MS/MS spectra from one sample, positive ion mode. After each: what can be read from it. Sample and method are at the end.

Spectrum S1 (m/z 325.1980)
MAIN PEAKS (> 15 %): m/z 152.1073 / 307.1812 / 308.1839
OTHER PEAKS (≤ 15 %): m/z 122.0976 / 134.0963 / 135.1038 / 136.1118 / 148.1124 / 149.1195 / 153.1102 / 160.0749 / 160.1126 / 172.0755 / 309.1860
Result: Small ions: 160.1126 C11H14N+, 148.1124 C10H14N+. Retention time: 2.7 min.

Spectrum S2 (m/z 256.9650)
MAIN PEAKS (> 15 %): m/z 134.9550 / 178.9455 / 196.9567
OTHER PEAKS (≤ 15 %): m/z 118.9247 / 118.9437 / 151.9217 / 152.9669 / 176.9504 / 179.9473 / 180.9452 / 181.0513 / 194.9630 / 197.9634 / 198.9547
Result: Likely inorganic or metal-containing ion. Estimated probability 0.80. Retention time: 2.2 min.

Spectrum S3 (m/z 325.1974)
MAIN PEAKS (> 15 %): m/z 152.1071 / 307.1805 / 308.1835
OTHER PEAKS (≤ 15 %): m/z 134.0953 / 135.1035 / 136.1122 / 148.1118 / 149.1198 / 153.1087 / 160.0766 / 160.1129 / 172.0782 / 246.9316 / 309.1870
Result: Small ions: 160.1129 C11H14N+, 136.1122 C9H14N+. Retention time: 2.4 min.

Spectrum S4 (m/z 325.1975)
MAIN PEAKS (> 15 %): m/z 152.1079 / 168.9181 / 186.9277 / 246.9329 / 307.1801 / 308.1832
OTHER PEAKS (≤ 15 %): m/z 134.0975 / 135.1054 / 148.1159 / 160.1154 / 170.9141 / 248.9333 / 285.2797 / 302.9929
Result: Small ions: 134.0975 C9H12N+. Retention time: 2.3 min.

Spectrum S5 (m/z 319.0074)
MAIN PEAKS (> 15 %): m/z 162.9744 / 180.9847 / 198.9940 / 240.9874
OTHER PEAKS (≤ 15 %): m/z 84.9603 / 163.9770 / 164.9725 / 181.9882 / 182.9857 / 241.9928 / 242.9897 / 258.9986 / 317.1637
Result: Likely inorganic or metal-containing ion. Estimated probability 0.80. Retention time: 2.2 min.

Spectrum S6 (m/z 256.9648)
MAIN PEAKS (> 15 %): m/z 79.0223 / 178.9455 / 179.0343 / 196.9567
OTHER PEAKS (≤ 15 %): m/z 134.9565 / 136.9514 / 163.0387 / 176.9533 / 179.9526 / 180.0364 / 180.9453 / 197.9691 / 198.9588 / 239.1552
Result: Likely inorganic or metal-containing ion. Estimated probability 0.80. Retention time: 2.7 min.

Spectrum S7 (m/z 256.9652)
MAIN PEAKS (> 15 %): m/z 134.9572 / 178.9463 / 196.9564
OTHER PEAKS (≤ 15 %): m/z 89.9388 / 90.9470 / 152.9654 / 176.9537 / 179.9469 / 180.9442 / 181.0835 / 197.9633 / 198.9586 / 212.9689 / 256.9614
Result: Likely inorganic or metal-containing ion. Estimated probability 0.80. Retention time: 2.1 min.

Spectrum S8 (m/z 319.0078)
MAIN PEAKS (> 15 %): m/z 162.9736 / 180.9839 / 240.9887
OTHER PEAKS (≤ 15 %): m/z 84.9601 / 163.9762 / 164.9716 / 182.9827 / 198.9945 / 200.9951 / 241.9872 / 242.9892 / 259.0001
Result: Likely inorganic or metal-containing ion. Estimated probability 0.80. Retention time: 2.4 min.

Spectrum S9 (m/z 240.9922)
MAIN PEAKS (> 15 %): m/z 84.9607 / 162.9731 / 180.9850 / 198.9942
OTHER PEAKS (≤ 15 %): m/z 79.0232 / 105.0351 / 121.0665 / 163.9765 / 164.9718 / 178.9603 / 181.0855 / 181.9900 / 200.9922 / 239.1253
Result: Likely inorganic or metal-containing ion. Estimated probability 0.80. Retention time: 2.0 min.

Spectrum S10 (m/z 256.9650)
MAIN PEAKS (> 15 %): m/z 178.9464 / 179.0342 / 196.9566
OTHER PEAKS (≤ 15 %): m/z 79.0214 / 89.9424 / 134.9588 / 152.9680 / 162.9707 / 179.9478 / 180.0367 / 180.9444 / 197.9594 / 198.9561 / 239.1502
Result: Likely inorganic or metal-containing ion. Estimated probability 0.80. Retention time: 2.7 min.

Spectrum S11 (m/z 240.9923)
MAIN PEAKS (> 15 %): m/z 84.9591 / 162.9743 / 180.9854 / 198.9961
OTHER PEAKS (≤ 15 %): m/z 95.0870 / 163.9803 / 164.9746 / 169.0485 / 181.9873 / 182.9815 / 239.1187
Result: Likely inorganic or metal-containing ion. Estimated probability 0.80. Retention time: 2.2 min.

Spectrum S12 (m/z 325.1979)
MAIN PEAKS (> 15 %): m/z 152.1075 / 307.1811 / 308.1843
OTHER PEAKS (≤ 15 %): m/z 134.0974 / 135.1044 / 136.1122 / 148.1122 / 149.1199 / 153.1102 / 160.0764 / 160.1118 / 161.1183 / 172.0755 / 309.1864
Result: Small ions: 148.1122 C10H14N+, 136.1122 C9H14N+, 134.0974 C9H12N+. Retention time: 2.6 min.

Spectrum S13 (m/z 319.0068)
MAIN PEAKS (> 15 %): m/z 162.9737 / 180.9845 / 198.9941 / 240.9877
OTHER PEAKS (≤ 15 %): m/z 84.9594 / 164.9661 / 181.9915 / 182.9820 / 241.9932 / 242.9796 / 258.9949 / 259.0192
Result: Likely inorganic or metal-containing ion. Estimated probability 0.80. Retention time: 2.6 min.

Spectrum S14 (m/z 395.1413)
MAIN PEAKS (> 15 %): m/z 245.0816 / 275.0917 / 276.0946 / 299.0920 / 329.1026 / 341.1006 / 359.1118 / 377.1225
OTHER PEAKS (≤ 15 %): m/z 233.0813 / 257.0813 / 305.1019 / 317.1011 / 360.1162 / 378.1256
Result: Likely metal adduct ion. Estimated probability 0.73. Retention time: 2.8 min.

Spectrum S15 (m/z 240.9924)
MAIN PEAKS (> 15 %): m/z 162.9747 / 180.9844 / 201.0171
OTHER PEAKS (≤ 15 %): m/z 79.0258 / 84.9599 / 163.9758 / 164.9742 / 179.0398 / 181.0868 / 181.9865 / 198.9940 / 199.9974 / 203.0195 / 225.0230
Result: Likely inorganic or metal-containing ion. Estimated probability 0.80. Retention time: 2.7 min.

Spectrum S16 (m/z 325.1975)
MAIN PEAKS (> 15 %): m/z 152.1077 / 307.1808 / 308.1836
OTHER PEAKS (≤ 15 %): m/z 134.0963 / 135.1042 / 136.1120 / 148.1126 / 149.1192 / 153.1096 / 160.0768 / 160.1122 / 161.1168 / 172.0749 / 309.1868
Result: Small ions: 160.1122 C11H14N+, 148.1126 C10H14N+, 136.1120 C9H14N+. Retention time: 2.4 min.

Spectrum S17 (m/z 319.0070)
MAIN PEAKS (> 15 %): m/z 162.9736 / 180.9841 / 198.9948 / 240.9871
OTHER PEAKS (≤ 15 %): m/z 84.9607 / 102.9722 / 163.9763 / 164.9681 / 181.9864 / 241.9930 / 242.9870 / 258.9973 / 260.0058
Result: Likely inorganic or metal-containing ion. Estimated probability 0.80. Retention time: 2.4 min.

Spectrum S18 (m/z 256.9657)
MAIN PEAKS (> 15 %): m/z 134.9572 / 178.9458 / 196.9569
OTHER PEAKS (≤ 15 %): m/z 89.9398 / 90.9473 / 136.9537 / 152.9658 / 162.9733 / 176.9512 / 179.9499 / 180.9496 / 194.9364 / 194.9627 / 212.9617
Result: Likely inorganic or metal-containing ion. Estimated probability 0.80. Retention time: 2.4 min.

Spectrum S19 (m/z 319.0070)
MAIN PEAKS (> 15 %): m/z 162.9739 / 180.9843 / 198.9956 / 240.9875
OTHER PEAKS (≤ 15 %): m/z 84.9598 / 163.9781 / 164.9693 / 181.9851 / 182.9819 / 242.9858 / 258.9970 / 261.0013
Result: Likely inorganic or metal-containing ion. Estimated probability 0.80. Retention time: 2.2 min.

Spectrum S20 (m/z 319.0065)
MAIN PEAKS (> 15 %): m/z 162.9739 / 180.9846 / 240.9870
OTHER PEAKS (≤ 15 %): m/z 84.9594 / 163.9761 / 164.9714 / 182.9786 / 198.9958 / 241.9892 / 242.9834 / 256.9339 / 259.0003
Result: Likely inorganic or metal-containing ion. Estimated probability 0.80. Retention time: 2.0 min.

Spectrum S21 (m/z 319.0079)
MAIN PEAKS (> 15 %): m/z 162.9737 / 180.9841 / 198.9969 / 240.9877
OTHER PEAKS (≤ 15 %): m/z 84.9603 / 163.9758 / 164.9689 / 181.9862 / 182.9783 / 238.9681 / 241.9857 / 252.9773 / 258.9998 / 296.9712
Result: Likely inorganic or metal-containing ion. Estimated probability 0.80. Retention time: 2.6 min.

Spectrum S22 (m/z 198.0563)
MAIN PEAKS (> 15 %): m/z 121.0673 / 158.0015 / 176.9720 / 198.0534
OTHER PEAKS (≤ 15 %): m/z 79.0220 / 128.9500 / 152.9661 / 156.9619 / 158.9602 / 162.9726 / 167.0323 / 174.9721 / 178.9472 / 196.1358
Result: Unknown. Retention time: 2.5 min.

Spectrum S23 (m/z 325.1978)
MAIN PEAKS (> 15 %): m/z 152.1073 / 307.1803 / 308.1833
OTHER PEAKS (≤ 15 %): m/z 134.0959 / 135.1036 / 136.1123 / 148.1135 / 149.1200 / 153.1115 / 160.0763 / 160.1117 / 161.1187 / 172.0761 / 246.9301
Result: Small ions: 148.1135 C10H14N+, 136.1123 C9H14N+. Retention time: 2.5 min.

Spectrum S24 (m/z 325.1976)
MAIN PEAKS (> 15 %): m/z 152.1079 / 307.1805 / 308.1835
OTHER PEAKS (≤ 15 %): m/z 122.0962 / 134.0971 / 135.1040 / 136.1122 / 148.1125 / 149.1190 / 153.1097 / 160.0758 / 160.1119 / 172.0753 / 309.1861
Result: Small ions: 148.1125 C10H14N+, 136.1122 C9H14N+, 134.0971 C9H12N+. Retention time: 2.5 min.

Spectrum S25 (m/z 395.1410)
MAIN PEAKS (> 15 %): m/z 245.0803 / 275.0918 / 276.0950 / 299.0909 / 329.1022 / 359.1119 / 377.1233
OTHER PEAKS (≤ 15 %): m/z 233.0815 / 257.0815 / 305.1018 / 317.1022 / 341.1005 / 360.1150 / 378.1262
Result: Likely metal adduct ion. Estimated probability 0.73. Retention time: 2.7 min.

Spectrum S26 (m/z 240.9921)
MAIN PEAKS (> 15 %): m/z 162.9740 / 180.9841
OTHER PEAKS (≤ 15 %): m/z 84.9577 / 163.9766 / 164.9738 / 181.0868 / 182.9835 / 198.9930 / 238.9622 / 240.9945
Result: Likely inorganic or metal-containing ion. Estimated probability 0.80. Retention time: 2.4 min.

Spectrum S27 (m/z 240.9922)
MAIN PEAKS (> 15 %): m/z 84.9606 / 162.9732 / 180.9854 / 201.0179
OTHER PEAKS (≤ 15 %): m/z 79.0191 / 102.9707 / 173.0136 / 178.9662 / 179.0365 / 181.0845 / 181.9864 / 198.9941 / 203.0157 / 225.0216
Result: Likely inorganic or metal-containing ion. Estimated probability 0.80. Retention time: 2.7 min.

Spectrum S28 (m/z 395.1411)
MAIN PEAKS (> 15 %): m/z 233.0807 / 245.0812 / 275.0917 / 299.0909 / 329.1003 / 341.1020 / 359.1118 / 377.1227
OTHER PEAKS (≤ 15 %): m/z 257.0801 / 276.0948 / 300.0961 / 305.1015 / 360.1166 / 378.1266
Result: Likely metal adduct ion. A better scan would help confirm this. Estimated probability 0.72. Retention time: 2.7 min.

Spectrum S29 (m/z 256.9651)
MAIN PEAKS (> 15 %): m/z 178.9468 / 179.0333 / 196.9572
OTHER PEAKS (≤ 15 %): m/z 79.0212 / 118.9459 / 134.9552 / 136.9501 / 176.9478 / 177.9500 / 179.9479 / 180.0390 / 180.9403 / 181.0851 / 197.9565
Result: Likely inorganic or metal-containing ion. Estimated probability 0.80. Retention time: 2.6 min.

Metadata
Instrument: Maxis II HD Bruker q-TOF
Sample metadata: material: NIH natural products library plate 15; method: filtering window 5 Da
Title: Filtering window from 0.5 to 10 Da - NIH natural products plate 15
